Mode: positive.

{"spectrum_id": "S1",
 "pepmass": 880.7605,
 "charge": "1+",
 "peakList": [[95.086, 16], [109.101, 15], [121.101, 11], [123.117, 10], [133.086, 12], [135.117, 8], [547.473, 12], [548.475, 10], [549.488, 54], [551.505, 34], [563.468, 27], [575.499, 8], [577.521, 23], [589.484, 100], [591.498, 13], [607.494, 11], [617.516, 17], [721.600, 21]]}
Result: Ion formula probably C53H102NO8+. The call may need more than this one scan. (p = 0.68). RT 584 s. CE 35.
Assigned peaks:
- 95.086 = C7H11+
- 109.101 = C8H13+
- 121.101 = C9H13+
- 123.117 = C9H15+
- 135.117 = C10H15+
- 547.473 = C35H63O4+
- 549.488 = C35H65O4+
- 551.505 = C35H67O4+
- 563.468 = C35H63O5+
- 577.521 = C37H69O4+
- 591.498 = C37H67O5+
- 607.494 = C37H67O6+
- 721.600 = C44H81O7+ (loss of C9H21NO)

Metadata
Source: Homo sapiens
Acquired on: Obitrap ID-X Tribrid
Run details: material: tibial bone; method: reversed-phase C18, positive ESI, lipidomics; decomposition stage: Fresh; clinical group: deceased body donor; time: 2-10 days (fresh, pre-placement)
Data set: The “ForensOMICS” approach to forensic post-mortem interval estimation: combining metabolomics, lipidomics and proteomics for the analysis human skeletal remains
